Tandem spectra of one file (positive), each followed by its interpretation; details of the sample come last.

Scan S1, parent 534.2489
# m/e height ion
76.022 61 C2H6NS+
79.055 5 C6H7+
81.070 27 C6H9+
84.045 8 C4H6NO+
93.070 8 C7H9+
95.086 27 C7H11+
107.086 8 C8H11+
109.101 5 C8H13+
116.017 18 C4H6NOS+
119.086 5 C9H11+
130.050 10 C5H8NO3+
131.086 9 C10H11+
142.032 6 C6H8NOS+
144.012 14 C5H6NO2S+
149.133 5 C11H17+
161.133 7 C12H17+
162.022 60 C5H8NO3S+
173.133 13 C13H17+
179.049 100
179.144 4 C12H19O+
191.143 5 C13H19O+
209.154 8 C13H21O2+
233.059 20
245.059 4
302.178 5 C15H28NO3S+
308.091 49 C10H18N3O6S+
405.206 6 C18H33N2O6S+
534.249 4 C23H40N3O9S+ precursor
-> C23H40N3O9S+; most likely C23H39N3O9S as [M+H]+. No structure assigned. Class: Carboxylic acids and derivatives. Estimated probability 0.89. Elutes at 541 s.

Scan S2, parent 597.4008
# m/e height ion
81.070 69 C6H9+
85.029 19 C4H5O2+
85.065 14 C5H9O+
93.070 12 C7H9+
95.086 21 C7H11+
99.081 92 C6H11O+
105.070 12 C8H9+
107.086 16 C8H11+
109.101 60 C8H13+
121.101 19 C9H13+
127.112 15 C8H15O+
131.086 13 C10H11+
133.101 24 C10H13+
145.101 22 C11H13+
147.117 26 C11H15+
157.101 39 C12H13+
159.117 33 C12H15+
171.117 12 C13H15+
199.148 12 C15H19+
211.149 13 C16H19+
213.164 26 C16H21+
239.180 14 C18H23+
253.195 45 C19H25+
255.211 45 C19H27+
271.206 100 C19H27O+
273.221 13 C19H29O+
381.316 60
399.326 87 C27H43O2+
-> C33H57O9+; most likely C33H56O9 as [M+H]+. No structure assigned. Class: Steroids and steroid derivatives. Estimated probability 0.88. Elutes at 526 s.

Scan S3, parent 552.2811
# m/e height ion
85.029 9 C4H5O2+
93.070 3
95.086 3
110.096 3
138.092 6 C8H12NO+
166.087 6 C9H12NO2+
237.164 4
255.175 5 C18H23O+
265.099 3
265.158 4 C19H21O+
273.185 6 C18H25O2+
279.112 4
283.169 18 C19H23O2+
289.097 4
294.101 3
301.180 83 C19H25O3+
311.103 4
327.135 5
335.103 7
339.135 40
355.130 13
367.130 30
372.218 5 C22H30NO4+
390.228 100 C22H32NO5+
423.082 3
488.183 10
492.214 5
520.209 64
-> C28H42NO10+; most likely C28H41NO10 as [M+H]+. No structure assigned. Estimated probability 0.78. Elutes at 537 s.

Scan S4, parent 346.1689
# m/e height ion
70.066 2 C4H8N+
79.054 3 C6H7+
80.050 17 C5H6N+
81.070 3 C6H9+
86.990 4 C3H3OS+
93.070 3 C7H9+
94.065 3 C6H8N+
95.086 3 C7H11+
105.001 3 C3H5O2S+
106.065 3 C7H8N+
114.037 3 C5H8NS+
121.101 3 C9H13+
126.037 2 C6H8NS+
135.117 2 C10H15+
138.037 2 C7H8NS+
160.043 4 C6H10NO2S+
172.043 20 C7H10NO2S+
184.043 4 C8H10NO2S+
206.154 22 C13H20NO+
222.149 3 C13H20NO2+
224.165 19 C13H22NO2+
242.175 5 C13H24NO3+
264.142 8 C15H22NOS+
282.152 33 C15H24NO2S+
300.163 17 C15H26NO3S+
310.147 17 C16H24NO3S+
328.158 41 C16H26NO4S+
346.169 100 C16H28NO5S+ precursor
-> C16H28NO5S+; most likely C16H27NO5S as [M+H]+. No structure assigned. Estimated probability 0.86. Elutes at 530 s.

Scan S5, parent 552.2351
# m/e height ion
85.029 11 C4H5O2+
138.091 7 C8H12NO+
166.087 7 C9H12NO2+
237.164 4
255.174 6 C18H23O+
265.098 5 C16H13N2O2+
265.159 6 C19H21O+
273.185 6 C18H25O2+
279.113 7 C17H15N2O2+
283.169 19 C19H23O2+
289.097 4 C18H13N2O2+
293.129 4
294.100 4
301.179 85 C19H25O3+
311.102 5
327.133 7 C18H19N2O4+
335.103 8 C19H15N2O4+
339.135 44 C19H19N2O4+
354.121 6
355.129 17 C19H19N2O5+
367.129 38 C20H19N2O5+
372.217 4
390.228 100
423.082 4
488.183 12 C27H26N3O6+
492.213 6 C27H30N3O6+
520.208 87 C28H30N3O7+
552.230 5 C29H34N3O8+ precursor
-> C29H34N3O8+; most likely C29H33N3O8 as [M+H]+. No structure assigned. This scan alone may not settle the call. Estimated probability 0.71. Elutes at 537 s.

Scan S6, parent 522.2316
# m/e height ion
86.097 2 C5H12N+
150.090 1 C7H13NNaO+
180.088 1
203.053 11 C6H12NaO6+
229.084 8 C12H14NaO3+
231.099 1
243.102 1
247.094 7 C12H16NaO4+
342.168 24 C18H25NNaO4+
344.184 1 C18H27NNaO4+
360.179 16 C18H27NNaO5+
409.148 20 C18H26NaO9+
522.232 100 C24H37NNaO10+ precursor
-> C24H37NNaO10+; most likely C24H37NO10 as [M+Na]+. No structure assigned. Estimated probability 0.90. Elutes at 532 s.

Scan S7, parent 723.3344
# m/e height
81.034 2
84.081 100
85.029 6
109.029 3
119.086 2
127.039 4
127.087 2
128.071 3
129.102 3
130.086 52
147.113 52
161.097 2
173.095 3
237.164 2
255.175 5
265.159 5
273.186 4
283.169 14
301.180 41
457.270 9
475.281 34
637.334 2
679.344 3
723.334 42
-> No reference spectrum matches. Candidate ion formulas, none certain: C35H51N2O14+ (score 0.60, explains 98%). If right, neutral C35H50N2O14, [M+H]+. Assuming C35H51N2O14+: assigned ions: 475.281 C26H39N2O6+, 457.270 C26H37N2O5+, 301.180 C19H25O3+, 283.169 C19H23O2+, 273.186 C18H25O2+, 265.159 C19H21O+, 255.175 C18H23O+, 147.113 C6H15N2O2+, 130.086 C6H12NO2+, 127.039 C6H7O3+, 85.029 C4H5O2+, 84.081 C5H10N+. Elutes at 540 s.

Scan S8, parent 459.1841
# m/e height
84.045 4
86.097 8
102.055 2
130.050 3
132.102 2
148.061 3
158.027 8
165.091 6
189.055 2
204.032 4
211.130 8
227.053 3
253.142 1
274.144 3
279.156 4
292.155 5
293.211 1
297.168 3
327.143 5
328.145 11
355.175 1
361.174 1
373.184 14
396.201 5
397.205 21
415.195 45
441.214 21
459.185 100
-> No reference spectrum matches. No confident formula. Neutral losses: CO2 to 415.195, C3H2O3 to 373.184, C5H8O4 to 327.143. Fragments with one fitting formula: 148.061 C5H10NO4+, 130.050 C5H8NO3+, 102.055 C4H8NO2+, 86.097 C5H12N+, 84.045 C4H6NO+. Possible markers: 86.097 (leucine or isoleucine immonium). Elutes at 528 s.

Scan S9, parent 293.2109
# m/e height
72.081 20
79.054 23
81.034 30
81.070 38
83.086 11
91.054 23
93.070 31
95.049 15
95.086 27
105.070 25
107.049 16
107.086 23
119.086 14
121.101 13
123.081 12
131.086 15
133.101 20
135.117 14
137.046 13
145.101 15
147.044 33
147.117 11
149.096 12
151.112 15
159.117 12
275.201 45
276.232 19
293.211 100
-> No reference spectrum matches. No confident formula. Neutral losses: H2O to 275.201. Fragments with one fitting formula: 159.117 C12H15+, 151.112 C10H15O+, 149.096 C10H13O+, 147.117 C11H15+, 145.101 C11H13+, 135.117 C10H15+, 133.101 C10H13+, 131.086 C10H11+, 123.081 C8H11O+, 121.101 C9H13+, 119.086 C9H11+, 107.086 C8H11+, 107.049 C7H7O+, 105.070 C8H9+, 95.086 C7H11+, 95.049 C6H7O+, 93.070 C7H9+, 91.054 C7H7+, 83.086 C6H11+, 81.070 C6H9+, 81.034 C5H5O+, 79.054 C6H7+, 72.081 C4H10N+. Possible markers: 91.054 (benzyl or tropylium). Elutes at 534 s.

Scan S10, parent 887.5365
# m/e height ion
70.066 31 C4H8N+
86.097 100 C5H12N+
112.087 4 C5H10N3+
113.071 9 C5H9N2O+
115.087 5 C5H11N2O+
195.113 3
212.140 3
225.124 13 C11H17N2O3+
225.171 3
237.135 15 C11H17N4O2+
243.134 3
254.162 4 C11H20N5O2+
515.298 2
887.537 46 C43H71N10O10+ precursor
-> Ion formula probably C43H71N10O10+. Estimated probability 0.69. Elutes at 532 s.

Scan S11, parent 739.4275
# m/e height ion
81.070 12 C6H9+
85.029 46 C4H5O2+
91.039 15 C3H7O3+
93.070 9 C7H9+
97.029 24 C5H5O2+
105.070 9 C8H9+
107.086 12 C8H11+
109.065 17 C7H9O+
109.101 15 C8H13+
115.076 17 C6H11O2+
121.101 16 C9H13+
127.039 12 C6H7O3+
131.086 10 C10H11+
133.101 15 C10H13+
143.086 9 C11H11+
145.050 8 C6H9O4+
145.101 13 C11H13+
147.117 24 C11H15+
157.101 49 C12H13+
159.117 22 C12H15+
167.107 10 C10H15O2+
171.117 11 C13H15+
197.133 9 C15H17+
253.195 100 C19H25+
271.206 54 C19H27O+
415.321 9 C27H43O3+
433.259 21 C25H37O6+
577.375 24 C33H53O8+
-> [M+H]+ of C39H62O13; a weak lead is Funkioside C, CC1CCC2(OC1)OC1CC3C4CC=C5CC(OC6OC(CO)C(OC7OC(CO)C(O)C(O)C7O)C(O)C6O)CCC5(C)C4CCC3(C)C1C2C or something close to it. Class: Steroids and steroid derivatives. Estimated probability 0.52. Elutes at 527 s.
Ranked candidates: Melongoside F, CC1CCC2(OC1)OC1CC3C4CC=C5CC(OC6OC(CO)C(O)C(O)C6OC6OC(CO)C(O)C(O)C6O)CCC5(C)C4CCC3(C)C1C2C as [M+H]+ (10%) | Funkioside C, CC1CCC2(OC1)OC1CC3C4CC=C5CC(OC6OC(CO)C(OC7OC(CO)C(O)C(O)C7O)C(O)C6O)CCC5(C)C4CCC3(C)C1C2C as [M+H]+ (5%) | CC(CCC1(O)OC2CC3C4CC=C5CC(OC6OC(CO)C(O)C(O)C6O)CCC5(C)C4CCC3(C)C2C1C)COC1OC(CO)C(O)C(O)C1O as [M+H-H2O]+ (5%) | none of these (80%)

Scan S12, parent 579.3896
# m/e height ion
81.070 14 C6H9+
85.029 19 C4H5O2+
93.070 7 C7H9+
95.086 7 C7H11+
97.029 7 C5H5O2+
105.070 11 C8H9+
107.086 11 C8H11+
109.065 7 C7H9O+
109.101 15 C8H13+
115.076 13 C6H11O2+
119.086 8 C9H11+
121.101 9 C9H13+
125.096 7 C8H13O+
133.101 9 C10H13+
135.117 6 C10H15+
145.101 11 C11H13+
147.117 18 C11H15+
157.102 7 C12H13+
159.117 17 C12H15+
161.133 64 C12H17+
173.133 9 C13H17+
215.180 11 C16H23+
253.195 11 C19H25+
255.211 45 C19H27+
271.206 8 C19H27O+
273.221 100 C19H29O+
381.315 11 C27H41O+
417.337 29 C27H45O3+
-> [M+H]+ of C33H54O8; probably Timosaponin a1, CC1CCC2(OC1)OC1CC3C4CCC5CC(OC6OC(CO)C(O)C(O)C6O)CCC5(C)C4CCC3(C)C1C2C or a near isomer. Estimated probability 0.79. Elutes at 526 s.
Ranked candidates: Timosaponin a1, CC1CCC2(OC1)OC1CC3C4CCC5CC(OC6OC(CO)C(O)C(O)C6O)CCC5(C)C4CCC3(C)C1C2C as [M+H]+ (9%) | Asparagoside B, CC(CCC1(O)OC2CC3C4CCC5CC(O)CCC5(C)C4CCC3(C)C2C1C)COC1OC(CO)C(O)C(O)C1O as [M+H-H2O]+ (4%) | CC1CCC2(OC1)OC1CC3C4CCC5CC(OC(O)C(O)=C(O)C(O)CCO)CCC5(C)C4CCC3(C)C1C2C as [M+H]+ (4%) | none of these (83%)

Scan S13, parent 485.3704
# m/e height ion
84.081 2
86.097 100 C5H12N+
146.118 14 C7H16NO2+
163.039 4
199.181 25 C11H23N2O+
227.176 28 C12H23N2O2+
259.202 20 C13H27N2O3+
340.260 3
-> [M+H]+ of C25H48N4O5; a weak lead is COC(=O)C(CC(C)C)NC(=O)C(CC(C)C)NC(=O)C(CC(C)C)NC(=O)C(N)CC(C)C or something close to it. Class: Polypeptides. Estimated probability 0.51. Elutes at 539 s.
Ranked candidates for C25H48N4O5 [M+H]+: COC(=O)C(CC(C)C)NC(=O)C(CC(C)C)NC(=O)C(CC(C)C)NC(=O)C(N)CC(C)C (34%) | none of these (66%)

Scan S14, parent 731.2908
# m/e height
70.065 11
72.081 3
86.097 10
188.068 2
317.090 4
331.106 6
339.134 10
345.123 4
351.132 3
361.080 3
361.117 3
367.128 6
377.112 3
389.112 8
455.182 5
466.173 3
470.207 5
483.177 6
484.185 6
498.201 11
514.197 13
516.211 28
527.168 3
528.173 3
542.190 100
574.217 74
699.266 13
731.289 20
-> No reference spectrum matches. No confident formula. Neutral losses: CH4O to 699.266. Fragments with one fitting formula: 86.097 C5H12N+, 70.065 C4H8N+. Elutes at 537 s.

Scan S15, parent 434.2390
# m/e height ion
70.066 52 C4H8N+
81.070 3
85.029 3
93.070 4 C7H9+
95.086 2
116.071 100 C5H10NO2+
121.101 3
139.112 2
226.181 6 C13H24NO2+
254.175 20 C14H24NO3+
272.186 68 C14H26NO4+
273.222 2
-> C20H36NO9+; most likely C20H35NO9 as [M+H]+. No structure assigned. Estimated probability 0.76. Elutes at 525 s.

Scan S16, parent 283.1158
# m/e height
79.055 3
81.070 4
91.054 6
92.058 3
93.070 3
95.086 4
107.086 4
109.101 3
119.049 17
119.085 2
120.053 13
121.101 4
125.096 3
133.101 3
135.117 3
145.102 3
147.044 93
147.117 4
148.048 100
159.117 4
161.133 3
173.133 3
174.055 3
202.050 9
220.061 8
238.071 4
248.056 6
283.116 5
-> Ion formula probably C12H20NaO6+. This scan alone may not settle the call. Elutes at 527 s.

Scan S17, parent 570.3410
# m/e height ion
86.097 22 C5H12N+
104.107 3
125.000 12 C2H6O4P+
184.074 100 C5H15NO4P+
-> Tentatively the lipid LPC 18:1;O3 (C26H52NO10P, [M+H]+). This scan alone may not settle the call. Estimated probability 0.88. Elutes at 537 s.

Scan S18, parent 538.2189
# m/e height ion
96.081 15 C6H10N+
108.081 12 C7H10N+
110.097 32 C7H12N+
116.071 8 C5H10NO2+
120.081 21 C8H10N+
136.076 10 C8H10NO+
138.092 52 C8H12NO+
148.076 7 C9H10NO+
166.087 100 C9H12NO2+
172.040 34 C10H6NO2+
190.050 15 C10H8NO3+
204.066 22 C11H10NO3+
237.103 8 C15H13N2O+
251.118 8 C16H15N2O+
265.097 18 C16H13N2O2+
278.066 9 C13H12NO6+
279.113 10 C17H15N2O2+
293.091 17 C17H13N2O3+
297.124 8 C17H17N2O3+
313.118 8 C17H17N2O4+
325.119 21 C18H17N2O4+
335.103 12 C19H15N2O4+
341.114 29 C18H17N2O5+
353.114 25 C19H17N2O5+
465.191 9 C27H29O7+
478.199 8 C26H28N3O6+
488.182 11 C27H26N3O6+
506.193 45 C27H28N3O7+
-> C28H32N3O8+; most likely C28H31N3O8 as [M+H]+. No structure assigned. Estimated probability 0.80. Elutes at 525 s.

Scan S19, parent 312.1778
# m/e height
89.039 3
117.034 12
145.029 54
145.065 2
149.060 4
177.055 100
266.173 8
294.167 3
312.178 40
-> The ion is C14H27NNaO5+. Another ion of the same compound would help confirm this. Elutes at 533 s.

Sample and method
Organism: Solanum lycopersicum
Acquired on: Q Exactive
Run details: material: Endocarp; extract: methanol-water (1:1); method: Scherzo column, positive ESI, Q Exactive
Study: Tomato Endophyte Positive Mode
Repository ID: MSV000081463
